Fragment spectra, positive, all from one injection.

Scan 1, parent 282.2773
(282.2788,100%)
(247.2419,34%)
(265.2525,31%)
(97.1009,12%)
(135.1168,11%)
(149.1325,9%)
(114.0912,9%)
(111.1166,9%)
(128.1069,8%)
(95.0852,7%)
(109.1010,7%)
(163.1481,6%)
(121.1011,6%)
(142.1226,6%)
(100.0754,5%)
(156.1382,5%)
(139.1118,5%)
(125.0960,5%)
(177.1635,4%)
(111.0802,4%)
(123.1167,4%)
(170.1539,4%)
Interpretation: Tentatively the lipid FA 18:1 amide (C18H35NO, [M+H]+). Retention time: 57.9 min.
Peaks: 95.0852: C7H11+; 97.1009: C7H13+; 100.0754: C5H10NO+; 109.1010: C8H13+; 111.0802: C7H11O+; 111.1166: C8H15+; 114.0912: C6H12NO+; 121.1011: C9H13+; 123.1167: C9H15+; 125.0960: C8H13O+; 128.1069: C7H14NO+; 135.1168: C10H15+; 139.1118: C9H15O+; 142.1226: C8H16NO+; 149.1325: C11H17+; 156.1382: C9H18NO+; 170.1539: C10H20NO+; 247.2419: C18H31+ loss of H2O + NH3; 265.2525: C18H33O+ loss of NH3; 282.2788: C18H36NO+ precursor

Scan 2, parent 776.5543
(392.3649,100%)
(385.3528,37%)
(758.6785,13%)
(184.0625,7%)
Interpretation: The ion is C45H79NO7P+. This scan alone may not settle the call. Retention time: 57.9 min.

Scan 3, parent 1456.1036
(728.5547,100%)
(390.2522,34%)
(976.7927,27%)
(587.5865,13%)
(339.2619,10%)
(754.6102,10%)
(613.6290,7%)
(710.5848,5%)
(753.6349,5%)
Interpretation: Ion formula probably C82H157N2O14P2+. This ion alone may not settle the call. Much of the strong signal is not assigned to this ion. Retention time: 57.9 min.

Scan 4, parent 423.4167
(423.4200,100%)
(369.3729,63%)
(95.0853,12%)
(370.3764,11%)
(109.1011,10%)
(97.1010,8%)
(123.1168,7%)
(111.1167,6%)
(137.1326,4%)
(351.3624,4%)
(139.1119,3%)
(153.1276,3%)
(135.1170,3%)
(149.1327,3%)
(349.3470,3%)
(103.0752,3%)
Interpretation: Formula candidates: C28H55O2+ (93% of fragment height). Top candidate: [M+H]+ of C28H54O2. Under C28H55O2+: main product ions: 369.3729 C24H49O2+, 351.3624 C24H47O+, 349.3470 C24H45O+, 153.1276 C10H17O+, 149.1327 C11H17+, 139.1119 C9H15O+, 137.1326 C10H17+, 135.1170 C10H15+, 123.1168 C9H15+, 111.1167 C8H15+, 109.1011 C8H13+, 103.0752 C5H11O2+, 97.1010 C7H13+, 95.0853 C7H11+. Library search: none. Retention time: 58.0 min.

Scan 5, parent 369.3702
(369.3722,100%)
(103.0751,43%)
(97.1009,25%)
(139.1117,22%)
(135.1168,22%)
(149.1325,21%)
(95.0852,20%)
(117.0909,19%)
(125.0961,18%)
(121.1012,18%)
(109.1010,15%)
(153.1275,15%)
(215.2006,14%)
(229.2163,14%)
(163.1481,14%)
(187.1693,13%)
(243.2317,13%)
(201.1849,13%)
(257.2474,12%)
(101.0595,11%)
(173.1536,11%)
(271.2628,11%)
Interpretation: Ion formula probably C24H49O2+. Class: Fatty Acyls. Retention time: 58.0 min.
Peaks: 95.0852: C7H11+; 97.1009: C7H13+; 101.0595: C5H9O2+; 103.0751: C5H11O2+; 109.1010: C8H13+; 117.0909: C6H13O2+; 121.1012: C9H13+; 125.0961: C8H13O+; 135.1168: C10H15+; 139.1117: C9H15O+; 149.1325: C11H17+; 153.1275: C10H17O+; 163.1481: C12H19+; 173.1536: C10H21O2+; 187.1693: C11H23O2+; 201.1849: C12H25O2+; 215.2006: C13H27O2+; 229.2163: C14H29O2+; 243.2317: C15H31O2+; 257.2474: C16H33O2+; 271.2628: C17H35O2+ loss of C7H14; 369.3722: C24H49O2+ precursor

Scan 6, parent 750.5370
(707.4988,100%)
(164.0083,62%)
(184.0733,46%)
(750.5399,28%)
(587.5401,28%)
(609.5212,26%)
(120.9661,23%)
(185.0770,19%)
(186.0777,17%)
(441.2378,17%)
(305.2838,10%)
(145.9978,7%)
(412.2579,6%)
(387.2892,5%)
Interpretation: Ion formula probably C41H78NNaO7P+. Class: Glycerophospholipids. This scan alone may not settle the call. Retention time: 58.0 min.
Peaks: 145.9978: C2H6NNaO3P+; 164.0083: C2H8NNaO4P+; 305.2838: C21H37O+; 387.2892: C25H39O3+; 412.2579: C20H40NNaO4P+; 441.2378: C21H39NaO6P+; 587.5401: C39H71O3+; 609.5212: C39H70NaO3+; 707.4988: C39H73NaO7P+ loss of C2H5N; 750.5399: C41H78NNaO7P+ precursor

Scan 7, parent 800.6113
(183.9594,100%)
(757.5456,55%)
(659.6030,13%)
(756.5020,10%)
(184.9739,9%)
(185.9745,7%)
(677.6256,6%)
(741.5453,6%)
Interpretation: Ion formula probably C45H87NO8P+. Much of the strong signal is not assigned to this ion. Retention time: 58.1 min.

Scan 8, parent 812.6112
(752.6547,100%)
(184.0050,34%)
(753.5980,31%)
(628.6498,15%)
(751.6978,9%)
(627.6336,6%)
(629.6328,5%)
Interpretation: Ion formula probably C46H87NO8P+. This scan alone may not settle the call. Much of the strong signal is not assigned to this ion. Retention time: 58.1 min.

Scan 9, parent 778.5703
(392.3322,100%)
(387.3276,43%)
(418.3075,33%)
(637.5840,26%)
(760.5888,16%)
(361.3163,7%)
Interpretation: Ion formula probably C45H81NO7P+. Retention time: 58.2 min.
Peaks: 392.3322: C28H42N+; 418.3075: C22H45NO4P+

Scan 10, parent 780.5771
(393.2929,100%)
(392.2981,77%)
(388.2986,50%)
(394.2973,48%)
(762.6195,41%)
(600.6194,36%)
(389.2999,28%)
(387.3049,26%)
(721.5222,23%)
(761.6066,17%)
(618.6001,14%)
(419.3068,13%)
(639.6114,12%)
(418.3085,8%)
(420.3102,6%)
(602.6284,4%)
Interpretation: Ion formula probably C45H81NO7P+. The selected precursor is its M+2 isotope peak. Retention time: 58.3 min.

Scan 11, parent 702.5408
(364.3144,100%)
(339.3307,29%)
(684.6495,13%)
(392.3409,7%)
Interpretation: The ion is C39H77NO7P+. This scan alone may not settle the call. Retention time: 58.5 min.

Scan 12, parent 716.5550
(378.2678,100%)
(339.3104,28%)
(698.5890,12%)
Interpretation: The ion is C40H79NO7P+. This scan alone may not settle the call. Retention time: 58.6 min.

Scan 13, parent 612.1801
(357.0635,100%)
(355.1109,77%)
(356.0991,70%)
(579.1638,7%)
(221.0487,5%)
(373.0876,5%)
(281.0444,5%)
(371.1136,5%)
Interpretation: Likely siloxane background ion. This scan alone may not settle the call. Retention time: 58.6 min.

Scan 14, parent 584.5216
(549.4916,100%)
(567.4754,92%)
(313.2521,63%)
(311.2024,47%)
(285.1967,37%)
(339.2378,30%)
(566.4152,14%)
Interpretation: Ion formula probably C35H70NO5+. Retention time: 58.6 min.

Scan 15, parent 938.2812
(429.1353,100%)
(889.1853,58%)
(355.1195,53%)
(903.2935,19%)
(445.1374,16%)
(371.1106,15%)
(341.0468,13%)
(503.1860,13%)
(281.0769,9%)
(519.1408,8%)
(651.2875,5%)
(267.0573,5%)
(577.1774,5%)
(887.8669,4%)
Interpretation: Likely siloxane background ion. This scan alone may not settle the call. Retention time: 58.6 min.

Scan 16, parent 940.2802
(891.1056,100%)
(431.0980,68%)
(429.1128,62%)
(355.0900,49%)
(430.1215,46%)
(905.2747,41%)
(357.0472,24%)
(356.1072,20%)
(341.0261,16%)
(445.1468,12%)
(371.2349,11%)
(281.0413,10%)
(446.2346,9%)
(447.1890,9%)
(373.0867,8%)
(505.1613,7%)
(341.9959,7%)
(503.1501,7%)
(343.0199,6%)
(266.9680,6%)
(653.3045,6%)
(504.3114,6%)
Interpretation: Likely siloxane background ion. This scan alone may not settle the call. Retention time: 58.6 min.

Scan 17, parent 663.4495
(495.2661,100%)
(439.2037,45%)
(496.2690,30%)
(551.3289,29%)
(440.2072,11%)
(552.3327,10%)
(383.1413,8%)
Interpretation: Likely Tris(2,4-di-tert-butylphenyl)phosphate, CC(C)(C)c1ccc(OP(=O)(Oc2ccc(C(C)(C)C)cc2C(C)(C)C)Oc2ccc(C(C)(C)C)cc2C(C)(C)C)c(C(C)(C)C)c1 (C42H63O4P, [M+H]+). Retention time: 58.7 min.
Ranked candidates for C42H63O4P [M+H]+: Tris(2,4-di-tert-butylphenyl)phosphate, CC(C)(C)c1ccc(OP(=O)(Oc2ccc(C(C)(C)C)cc2C(C)(C)C)Oc2ccc(C(C)(C)C)cc2C(C)(C)C)c(C(C)(C)C)c1 0.84; other 0.16
Peaks: 383.1413: C22H24O4P+; 439.2037: C26H32O4P+; 495.2661: C30H40O4P+; 551.3289: C34H48O4P+

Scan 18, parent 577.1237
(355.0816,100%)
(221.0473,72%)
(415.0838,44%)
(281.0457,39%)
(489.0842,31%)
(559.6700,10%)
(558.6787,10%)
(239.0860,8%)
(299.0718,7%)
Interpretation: Likely siloxane background ion. This scan alone may not settle the call. Retention time: 58.7 min.

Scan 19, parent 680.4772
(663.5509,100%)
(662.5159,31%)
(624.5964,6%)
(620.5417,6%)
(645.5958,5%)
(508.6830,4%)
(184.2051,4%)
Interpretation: Ion formula probably C42H67NO4P+. This ion alone may not settle the call. Much of the strong signal is not assigned to this ion. Retention time: 58.7 min.

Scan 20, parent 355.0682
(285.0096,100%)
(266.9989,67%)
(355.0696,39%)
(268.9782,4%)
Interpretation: Likely siloxane background ion. Retention time: 58.7 min.

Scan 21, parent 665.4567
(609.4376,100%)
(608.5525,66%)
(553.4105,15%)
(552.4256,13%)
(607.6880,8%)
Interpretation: Ion formula probably C42H64O4P+. The selected precursor is its M+2 isotope peak. Retention time: 58.7 min.

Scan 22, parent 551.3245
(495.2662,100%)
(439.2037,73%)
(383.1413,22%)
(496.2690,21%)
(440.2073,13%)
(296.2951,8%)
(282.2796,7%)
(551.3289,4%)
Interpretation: Ion C34H48O4P+, likely [M+H]+ of C34H47O4P; structure open. Retention time: 58.8 min.
Ranked candidates for C34H47O4P [M+H]+: bis(2,4-ditert-butylphenyl) phenyl phosphate, CC(C)(C)c1ccc(OP(=O)(Oc2ccccc2)Oc2ccc(C(C)(C)C)cc2C(C)(C)C)c(C(C)(C)C)c1 0.28; CC(C)(C)c1ccc(OP(=O)(Oc2ccc(C(C)(C)C)cc2)Oc2ccc(C(C)(C)C)cc2C(C)(C)C)cc1 (in silico) 0.03; other 0.69
Peaks: 383.1413: C22H24O4P+; 439.2037: C26H32O4P+; 495.2662: C30H40O4P+ loss of C4H8; 551.3289: C34H48O4P+ precursor

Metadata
Source: Homo sapiens
Instrument: LTQ Orbitrap Velos
Method: lipidomics, positive mode
Material: Calu-3 2B4 cells
Time: 3 hours
Treatment: mock infection
Project: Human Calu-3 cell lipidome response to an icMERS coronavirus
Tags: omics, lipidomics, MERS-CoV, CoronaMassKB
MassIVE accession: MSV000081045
